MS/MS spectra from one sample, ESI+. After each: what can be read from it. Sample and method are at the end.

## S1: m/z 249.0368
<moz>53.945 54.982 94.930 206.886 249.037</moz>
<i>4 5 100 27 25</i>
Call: Reads as inorganic or metal-containing ion. (p = 0.80). tR 0.3 min.

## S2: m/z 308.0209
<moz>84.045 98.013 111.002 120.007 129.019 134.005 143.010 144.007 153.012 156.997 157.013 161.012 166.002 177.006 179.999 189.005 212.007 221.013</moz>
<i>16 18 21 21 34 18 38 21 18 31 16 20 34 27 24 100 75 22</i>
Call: Probably not a sample metabolite as such: calcium adduct ion, CaC13H11NO4Na+. (p = 0.64). tR 0.3 min.

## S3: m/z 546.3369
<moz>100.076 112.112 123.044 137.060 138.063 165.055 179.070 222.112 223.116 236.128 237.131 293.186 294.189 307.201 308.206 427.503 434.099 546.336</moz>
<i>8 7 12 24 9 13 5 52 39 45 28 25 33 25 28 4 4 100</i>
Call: Ion C29H45N4O6+, likely [M+H]+ of C29H44N4O6; structure open. Class: Phenols. The selected precursor is its M+1 isotope peak. (p = 0.91). tR 1.0 min.

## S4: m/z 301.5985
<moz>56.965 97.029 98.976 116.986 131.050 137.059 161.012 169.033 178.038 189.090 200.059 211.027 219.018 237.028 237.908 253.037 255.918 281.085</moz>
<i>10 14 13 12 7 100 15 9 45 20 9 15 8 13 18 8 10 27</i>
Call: Fragments with one fitting formula: 97.029 C5H5O2+. No confident formula. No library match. tR 1.5 min.

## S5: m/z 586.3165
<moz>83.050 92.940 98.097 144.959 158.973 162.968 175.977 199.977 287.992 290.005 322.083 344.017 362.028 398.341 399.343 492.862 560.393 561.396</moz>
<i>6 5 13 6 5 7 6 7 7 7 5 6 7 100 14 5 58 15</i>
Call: Fragments with one fitting formula: 98.097 C6H12N+, 83.050 C5H7O+. No confident formula. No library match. tR 2.2 min.

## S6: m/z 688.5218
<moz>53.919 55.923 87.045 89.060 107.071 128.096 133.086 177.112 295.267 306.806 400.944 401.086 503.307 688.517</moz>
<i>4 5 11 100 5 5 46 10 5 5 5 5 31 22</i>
<annotation>"" "" "C4H7O2+" "C4H9O2+" "C4H11O3+" "" "C6H13O3+" "C8H17O4+" "" "" "" "" "C22H47O12+ loss of C12H27N" "C34H74NO12+ precursor"</annotation>
Call: Ion C34H74NO12+, likely [M+NH4]+ of C34H70O12; structure open. (p = 0.87). tR 8.3 min.
Chance of each structure for C34H70O12 [M+NH4]+: CCCCCCCCCCCCOCCOCCOCCOCCOCCOCCOCCOCCOCCOCCOCCO 19%; CCCCCCCCCCC(C)OCCOCCOCCOCCOCCOCCOCCOCCOCCOCCOCCO (in silico) 4%; something else 77%

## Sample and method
Source: Solanum tuberosum
Acquired on: Orbitrap
Material: tuber skin (periderm)
Extract: methanol with 1% acetic acid
